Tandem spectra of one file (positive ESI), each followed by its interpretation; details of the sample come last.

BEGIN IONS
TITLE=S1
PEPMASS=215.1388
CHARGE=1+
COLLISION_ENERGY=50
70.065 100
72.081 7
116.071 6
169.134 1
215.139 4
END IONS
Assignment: Likely H-Pro-Val-OH, CC(C)C(NC(=O)C1CCCN1)C(=O)O or a close isomer (C10H18N2O3, [M+H]+). Class: Carboxylic acids and derivatives. (p = 0.78). Elutes at 5.0 min.
Assigned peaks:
- 70.065 = C4H8N+
- 72.081 = C4H10N+
- 116.071 = C5H10NO2+ loss of C5H9NO
- 215.139 = C10H19N2O3+ (precursor)
Chance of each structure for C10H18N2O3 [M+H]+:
- H-Pro-Val-OH, CC(C)C(NC(=O)C1CCCN1)C(=O)O, p=0.78
- not listed, p=0.22

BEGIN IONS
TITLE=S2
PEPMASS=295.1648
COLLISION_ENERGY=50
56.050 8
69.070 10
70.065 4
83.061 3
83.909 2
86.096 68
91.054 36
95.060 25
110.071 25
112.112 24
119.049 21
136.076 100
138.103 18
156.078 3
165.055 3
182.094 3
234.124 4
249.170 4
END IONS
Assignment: Tentatively H-Tyr-Ile-OH, CCC(C)C(NC(=O)C(N)Cc1ccc(O)cc1)C(=O)O or a related isomer (C15H22N2O4, [M+H]+). (p = 0.62). Elutes at 5.0 min.
Assigned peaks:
- 56.050 = C3H6N+
- 69.070 = C5H9+
- 86.096 = C5H12N+
- 91.054 = C7H7+
- 95.060 = C5H7N2+
- 112.112 = C7H14N+
- 119.049 = C8H7O+
- 136.076 = C8H10NO+
Chance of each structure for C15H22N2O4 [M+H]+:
- H-Tyr-Ile-OH, CCC(C)C(NC(=O)C(N)Cc1ccc(O)cc1)C(=O)O, p=0.25
- H-Tyr-Leu-OH, CC(C)CC(NC(=O)C(N)Cc1ccc(O)cc1)C(=O)O, p=0.07
- not listed, p=0.68

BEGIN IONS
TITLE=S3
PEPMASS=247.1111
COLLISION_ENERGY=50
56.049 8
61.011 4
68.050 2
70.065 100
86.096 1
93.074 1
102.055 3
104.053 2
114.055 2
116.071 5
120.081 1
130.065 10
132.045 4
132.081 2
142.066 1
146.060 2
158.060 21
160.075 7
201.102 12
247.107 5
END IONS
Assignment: Likely Methionylproline, CSCCC(N)C(=O)N1CCCC1C(=O)O or a close isomer (C10H18N2O3S, [M+H]+). (p = 0.71). Elutes at 5.0 min.
Assigned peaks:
- 56.049 = C3H6N+
- 70.065 = C4H8N+
- 116.071 = C5H10NO2+
- 130.065 = C9H8N+
- 160.075 = C10H10NO+ loss of H9NO2S
Chance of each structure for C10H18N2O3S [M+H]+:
- Methionylproline, CSCCC(N)C(=O)N1CCCC1C(=O)O, p=0.71
- Prolyl-Methionine, CSCCC(NC(=O)C1CCCN1)C(=O)O, p=0.04
- not listed, p=0.25

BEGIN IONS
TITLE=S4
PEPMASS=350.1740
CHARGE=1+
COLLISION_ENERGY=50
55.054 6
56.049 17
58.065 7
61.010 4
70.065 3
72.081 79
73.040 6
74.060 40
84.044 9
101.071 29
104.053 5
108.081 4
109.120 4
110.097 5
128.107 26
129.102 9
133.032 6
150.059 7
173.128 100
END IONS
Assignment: Tentatively Thr-Val-Met, CSCCC(NC(=O)C(NC(=O)C(N)C(C)O)C(C)C)C(=O)O or a related isomer (C14H27N3O5S, [M+H]+). (p = 0.68). Elutes at 5.0 min.
Assigned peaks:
- 55.054 = C4H7+
- 56.049 = C3H6N+
- 58.065 = C3H8N+
- 61.010 = C2H5S+
- 72.081 = C4H10N+
- 73.040 = C2H5N2O+
- 74.060 = C3H8NO+
- 84.044 = C4H6NO+
- 101.071 = C4H9N2O+
- 104.053 = C4H10NS+
- 110.097 = C7H12N+
- 128.107 = C7H14NO+
- 129.102 = C6H13N2O+
- 133.032 = C5H9O2S+
- 150.059 = C5H12NO2S+
- 173.128 = C8H17N2O2+
Chance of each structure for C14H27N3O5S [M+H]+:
- Thr-Val-Met, CSCCC(NC(=O)C(NC(=O)C(N)C(C)O)C(C)C)C(=O)O, p=0.68
- Val-Thr-Met, CSCCC(NC(=O)C(NC(=O)C(N)C(C)C)C(C)O)C(=O)O, p=0.05
- not listed, p=0.27

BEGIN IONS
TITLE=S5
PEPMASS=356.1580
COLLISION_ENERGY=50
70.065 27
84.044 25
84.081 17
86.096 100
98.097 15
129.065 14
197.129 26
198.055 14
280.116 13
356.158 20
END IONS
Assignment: Small ions: 98.097 C6H12N+, 86.096 C5H12N+, 84.044 C4H6NO+, 70.065 C4H8N+. Commonly read as 86.096 (leucine or isoleucine immonium), 84.044 (glutamate or glutamine fragment), 70.065 (proline immonium), though other structures fit. Elutes at 5.0 min.

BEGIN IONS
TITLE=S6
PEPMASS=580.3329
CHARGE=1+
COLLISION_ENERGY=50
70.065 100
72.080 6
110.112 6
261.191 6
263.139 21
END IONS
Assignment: Small ions: 72.080 C4H10N+, 70.065 C4H8N+. Commonly read as 70.065 (proline immonium), though other structures fit. Elutes at 5.0 min.

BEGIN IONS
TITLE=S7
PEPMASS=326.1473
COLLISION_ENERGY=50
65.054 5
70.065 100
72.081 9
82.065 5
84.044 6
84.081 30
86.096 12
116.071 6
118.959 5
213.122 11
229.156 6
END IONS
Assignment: Ion C13H25KN3O4+, likely [M+K]+ of C13H25N3O4; structure open. This ion alone may not settle the call. (p = 0.75). Elutes at 5.0 min.
Assigned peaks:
- 70.065 = C4H8N+
- 72.081 = C4H10N+
- 82.065 = C5H8N+
- 84.044 = C4H6NO+
- 84.081 = C5H10N+
- 86.096 = C5H12N+
- 116.071 = C5H10NO2+
- 213.122 = C10H17N2O3+

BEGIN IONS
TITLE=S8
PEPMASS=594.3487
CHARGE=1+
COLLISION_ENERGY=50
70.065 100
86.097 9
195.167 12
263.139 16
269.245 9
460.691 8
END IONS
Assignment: Tentative composition C29H48N5O8+. (p = 0.76). Elutes at 5.0 min.
Assigned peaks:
- 70.065 = C4H8N+
- 86.097 = C5H12N+
- 263.139 = C14H19N2O3+

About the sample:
Source: Escherichia coli
MS platform: Thermo Orbitrap Exploris 240
Treatment: untreated growth control
Time: 0 h
Material: culture supernatant
Strain: clinical isolate
Title: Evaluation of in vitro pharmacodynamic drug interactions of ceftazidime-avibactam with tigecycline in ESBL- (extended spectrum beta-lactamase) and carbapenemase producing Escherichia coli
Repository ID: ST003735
